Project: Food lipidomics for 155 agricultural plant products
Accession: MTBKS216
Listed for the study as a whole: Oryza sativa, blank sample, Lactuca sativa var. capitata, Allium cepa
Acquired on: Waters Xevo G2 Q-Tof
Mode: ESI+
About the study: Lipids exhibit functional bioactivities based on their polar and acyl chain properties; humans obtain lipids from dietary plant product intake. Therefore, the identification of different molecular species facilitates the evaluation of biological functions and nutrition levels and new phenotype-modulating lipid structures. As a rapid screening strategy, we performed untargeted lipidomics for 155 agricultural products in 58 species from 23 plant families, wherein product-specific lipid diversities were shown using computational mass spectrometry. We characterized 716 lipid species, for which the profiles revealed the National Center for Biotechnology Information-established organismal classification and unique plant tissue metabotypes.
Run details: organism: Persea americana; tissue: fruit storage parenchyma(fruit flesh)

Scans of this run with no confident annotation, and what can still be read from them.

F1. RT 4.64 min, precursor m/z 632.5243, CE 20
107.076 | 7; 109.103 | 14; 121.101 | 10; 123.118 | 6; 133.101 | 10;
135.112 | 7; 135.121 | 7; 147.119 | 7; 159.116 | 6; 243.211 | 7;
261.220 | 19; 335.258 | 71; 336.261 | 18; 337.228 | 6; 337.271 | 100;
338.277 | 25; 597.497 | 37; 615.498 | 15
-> The ion is C39H70NO5+. This scan alone may not settle the call.

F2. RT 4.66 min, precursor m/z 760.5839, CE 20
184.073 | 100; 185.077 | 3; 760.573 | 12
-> Likely formula C42H82NO8P ([M+H]+, ion C42H83NO8P+). Class: Glycerophospholipids. (p = 0.90).
Assigned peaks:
- 184.073 C5H15NO4P+

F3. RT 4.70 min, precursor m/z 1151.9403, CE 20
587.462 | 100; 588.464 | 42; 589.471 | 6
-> The ion is C70H128NaO10+. This ion alone may not settle the call. Much of the strong signal is not assigned to this ion.

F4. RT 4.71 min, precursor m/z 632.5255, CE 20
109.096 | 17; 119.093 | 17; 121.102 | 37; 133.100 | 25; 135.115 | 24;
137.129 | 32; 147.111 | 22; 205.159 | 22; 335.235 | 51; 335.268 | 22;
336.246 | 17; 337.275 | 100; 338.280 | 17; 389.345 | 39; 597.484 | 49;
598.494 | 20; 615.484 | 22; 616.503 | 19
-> Tentative composition C39H70NO5+. (p = 0.74).
Assigned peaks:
- 616.503 C39H68O5+•
- 598.494 C39H66O4+•
- 597.484 C39H65O4+ (loss of H2O + NH3)
- 337.275 C21H37O3+
- 336.246 C24H32O+•
- 335.235 C24H31O+
- 205.159 C14H21O+
- 133.100 C10H13+

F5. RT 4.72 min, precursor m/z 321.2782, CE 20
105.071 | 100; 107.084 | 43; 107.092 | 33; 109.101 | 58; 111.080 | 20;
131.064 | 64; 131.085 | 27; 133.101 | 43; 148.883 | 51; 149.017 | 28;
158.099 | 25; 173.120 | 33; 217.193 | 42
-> Tentative composition C21H37O2+. This scan alone may not settle the call.

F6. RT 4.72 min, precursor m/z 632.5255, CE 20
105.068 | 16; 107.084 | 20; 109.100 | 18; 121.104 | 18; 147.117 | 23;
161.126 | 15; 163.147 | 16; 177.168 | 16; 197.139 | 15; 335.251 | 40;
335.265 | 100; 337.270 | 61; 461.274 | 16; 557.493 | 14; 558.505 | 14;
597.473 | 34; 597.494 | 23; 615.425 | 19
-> The ion is C39H70NO5+. This scan alone may not settle the call.

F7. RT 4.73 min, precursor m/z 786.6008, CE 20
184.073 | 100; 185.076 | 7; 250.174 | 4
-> Tentative composition C44H85NO8P+. (p = 0.81).
Assigned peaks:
- 184.073 C5H15NO4P+

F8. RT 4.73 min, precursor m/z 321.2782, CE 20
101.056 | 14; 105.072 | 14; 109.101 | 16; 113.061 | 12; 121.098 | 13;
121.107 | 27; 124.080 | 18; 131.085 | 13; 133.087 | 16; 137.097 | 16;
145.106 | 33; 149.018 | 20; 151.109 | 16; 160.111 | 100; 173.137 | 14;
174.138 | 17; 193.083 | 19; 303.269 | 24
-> Tentative composition C21H37O2+. Much of the strong signal is not assigned to this ion.

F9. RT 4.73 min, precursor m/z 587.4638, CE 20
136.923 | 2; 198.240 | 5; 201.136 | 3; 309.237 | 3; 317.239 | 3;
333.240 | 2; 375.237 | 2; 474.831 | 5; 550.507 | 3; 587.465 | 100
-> The ion is C35H64NaO5+. This ion alone may not settle the call.

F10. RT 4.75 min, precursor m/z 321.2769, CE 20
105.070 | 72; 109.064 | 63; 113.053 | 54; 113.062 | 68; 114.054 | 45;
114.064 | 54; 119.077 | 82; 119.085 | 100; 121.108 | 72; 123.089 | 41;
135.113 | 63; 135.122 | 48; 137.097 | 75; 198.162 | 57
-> Tentative composition C21H37O2+. This scan alone may not settle the call. Much of the strong signal is not assigned to this ion.

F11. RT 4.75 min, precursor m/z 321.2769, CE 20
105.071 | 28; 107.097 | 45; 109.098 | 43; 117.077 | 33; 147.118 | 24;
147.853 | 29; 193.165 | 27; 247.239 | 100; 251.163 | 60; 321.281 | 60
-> Tentative composition C21H37O2+. This scan alone may not settle the call. Much of the strong signal is not assigned to this ion.

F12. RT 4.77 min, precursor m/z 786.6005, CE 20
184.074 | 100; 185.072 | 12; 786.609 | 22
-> Tentative composition C44H85NO8P+. (p = 0.81).
Assigned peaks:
- 786.609 C44H85NO8P+ (precursor)
- 184.074 C5H15NO4P+

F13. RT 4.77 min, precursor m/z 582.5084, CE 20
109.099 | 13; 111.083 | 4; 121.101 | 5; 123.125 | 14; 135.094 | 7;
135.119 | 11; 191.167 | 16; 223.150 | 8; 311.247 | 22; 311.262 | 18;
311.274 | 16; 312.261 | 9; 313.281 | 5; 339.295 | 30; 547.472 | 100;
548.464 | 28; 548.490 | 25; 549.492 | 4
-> Tentative composition C35H68NO5+. Class: Glycerolipids. (p = 0.78).
Assigned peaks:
- 547.472 C35H63O4+ (loss of H2O + NH3)
- 311.274 C23H35+
- 311.262 C22H33N+•
- 223.150 C17H19+
- 191.167 C13H21N+•

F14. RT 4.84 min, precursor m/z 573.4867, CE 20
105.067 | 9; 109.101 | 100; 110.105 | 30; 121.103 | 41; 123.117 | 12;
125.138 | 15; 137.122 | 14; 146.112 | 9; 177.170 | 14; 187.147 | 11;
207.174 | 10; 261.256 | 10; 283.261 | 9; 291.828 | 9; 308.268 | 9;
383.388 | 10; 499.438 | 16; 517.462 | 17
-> Fragments with one fitting formula: 109.101 C8H13+. No confident formula. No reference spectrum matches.

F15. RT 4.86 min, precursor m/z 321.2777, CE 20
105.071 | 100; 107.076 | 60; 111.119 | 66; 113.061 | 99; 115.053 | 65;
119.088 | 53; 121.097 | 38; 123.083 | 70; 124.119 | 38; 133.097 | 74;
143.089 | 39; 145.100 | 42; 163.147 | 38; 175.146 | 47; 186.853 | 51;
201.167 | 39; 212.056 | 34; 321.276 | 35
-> Likely formula C21H36O2 ([M+H]+, ion C21H37O2+). Much of the strong signal is not assigned to this ion.

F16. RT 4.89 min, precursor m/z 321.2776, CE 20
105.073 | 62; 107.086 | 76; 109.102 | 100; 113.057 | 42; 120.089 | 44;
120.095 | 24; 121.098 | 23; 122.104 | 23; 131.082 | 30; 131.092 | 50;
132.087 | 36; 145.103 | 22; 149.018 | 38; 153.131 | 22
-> Tentative composition C21H37O2+. Much of the strong signal is not assigned to this ion.

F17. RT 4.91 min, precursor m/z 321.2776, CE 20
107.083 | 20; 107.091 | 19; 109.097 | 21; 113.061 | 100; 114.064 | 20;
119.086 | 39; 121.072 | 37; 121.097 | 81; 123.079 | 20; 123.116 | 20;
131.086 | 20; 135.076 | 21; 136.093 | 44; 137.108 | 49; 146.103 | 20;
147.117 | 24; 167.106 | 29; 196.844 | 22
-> Tentative composition C21H37O2+. Much of the strong signal is not assigned to this ion.

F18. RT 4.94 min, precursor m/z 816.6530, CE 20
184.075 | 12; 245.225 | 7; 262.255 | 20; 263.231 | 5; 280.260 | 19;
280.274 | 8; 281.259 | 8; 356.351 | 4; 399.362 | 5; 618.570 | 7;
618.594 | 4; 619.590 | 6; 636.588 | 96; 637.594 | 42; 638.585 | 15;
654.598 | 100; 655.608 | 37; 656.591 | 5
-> A weak lead: HexCer 40:1;O4, C46H89NO10, [M+H]+. (p = 0.53).
Assigned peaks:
- 654.598 C44H78O3+•
- 638.585 C43H76NO2+
- 636.588 C44H76O2+•
- 618.570 C36H76NO6+
- 399.362 C28H47O+
- 356.351 C22H46NO2+
- 245.225 C18H29+
- 184.075 C12H10NO+

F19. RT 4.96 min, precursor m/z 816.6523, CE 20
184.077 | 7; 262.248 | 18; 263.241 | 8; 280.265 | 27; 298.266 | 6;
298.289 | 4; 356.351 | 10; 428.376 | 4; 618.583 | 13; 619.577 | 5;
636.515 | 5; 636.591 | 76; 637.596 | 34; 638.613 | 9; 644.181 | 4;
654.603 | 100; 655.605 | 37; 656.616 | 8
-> A weak lead: HexCer 40:1;O4, C46H89NO10, [M+H]+. (p = 0.65).
Assigned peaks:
- 656.616 C40H82NO5+
- 654.603 C40H80NO5+
- 636.591 C40H78NO4+
- 618.583 C40H76NO3+
- 356.351 C22H46NO2+
- 280.265 C18H34NO+

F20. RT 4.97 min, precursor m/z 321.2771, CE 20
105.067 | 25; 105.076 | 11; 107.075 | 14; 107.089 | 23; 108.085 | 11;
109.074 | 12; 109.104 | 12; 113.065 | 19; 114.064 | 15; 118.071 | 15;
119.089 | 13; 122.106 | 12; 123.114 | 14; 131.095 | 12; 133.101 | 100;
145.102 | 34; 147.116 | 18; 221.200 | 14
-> Tentative composition C21H37O2+. Much of the strong signal is not assigned to this ion.

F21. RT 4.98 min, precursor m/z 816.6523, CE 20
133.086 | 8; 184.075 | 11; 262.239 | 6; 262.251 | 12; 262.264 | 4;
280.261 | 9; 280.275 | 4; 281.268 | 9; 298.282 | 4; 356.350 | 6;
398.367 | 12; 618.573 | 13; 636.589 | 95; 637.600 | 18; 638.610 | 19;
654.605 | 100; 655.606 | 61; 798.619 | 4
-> A weak lead: HexCer 40:1;O4, C46H89NO10, [M+H]+. (p = 0.64).
Assigned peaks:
- 655.606 C44H79O3+
- 654.605 C40H80NO5+
- 638.610 C40H80NO4+
- 636.589 C40H78NO4+
- 618.573 C44H74O+•
- 356.350 C22H46NO2+
- 262.251 C18H32N+
- 262.239 C14H32NO3+
- 184.075 C12H10NO+

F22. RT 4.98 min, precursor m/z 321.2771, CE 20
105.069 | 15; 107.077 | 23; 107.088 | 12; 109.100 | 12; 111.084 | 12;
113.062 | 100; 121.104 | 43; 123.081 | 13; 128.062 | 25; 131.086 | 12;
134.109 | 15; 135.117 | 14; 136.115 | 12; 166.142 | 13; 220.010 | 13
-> Tentative composition C21H37O2+. This scan alone may not settle the call. Much of the strong signal is not assigned to this ion.

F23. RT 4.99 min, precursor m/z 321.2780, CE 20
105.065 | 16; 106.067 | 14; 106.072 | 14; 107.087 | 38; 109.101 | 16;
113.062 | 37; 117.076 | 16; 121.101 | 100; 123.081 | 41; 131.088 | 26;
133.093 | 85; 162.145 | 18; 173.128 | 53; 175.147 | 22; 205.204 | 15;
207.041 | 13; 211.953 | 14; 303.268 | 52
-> Tentatively pregnanediol, CC(O)C1CCC2C3CCC4CC(O)CCC4(C)C3CCC12C or a related isomer (C21H36O2, [M+H]+). Much of the strong signal is not assigned to this ion.

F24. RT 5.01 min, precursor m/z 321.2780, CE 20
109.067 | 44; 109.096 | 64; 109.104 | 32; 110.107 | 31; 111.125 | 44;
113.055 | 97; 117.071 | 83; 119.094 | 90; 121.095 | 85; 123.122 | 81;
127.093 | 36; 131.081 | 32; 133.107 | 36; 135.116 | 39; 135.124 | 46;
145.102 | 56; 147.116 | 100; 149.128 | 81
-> Tentative composition C21H37O2+. Much of the strong signal is not assigned to this ion.

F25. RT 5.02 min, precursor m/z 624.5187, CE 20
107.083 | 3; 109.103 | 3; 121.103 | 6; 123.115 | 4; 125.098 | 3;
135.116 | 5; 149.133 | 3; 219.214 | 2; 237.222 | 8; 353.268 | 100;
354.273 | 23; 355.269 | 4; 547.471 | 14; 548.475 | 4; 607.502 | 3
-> Tentative composition C37H70NO6+.
Assigned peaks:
- 547.471 C35H63O4+ (loss of C2H7NO2)
- 353.268 C21H37O4+
- 237.222 C16H29O+
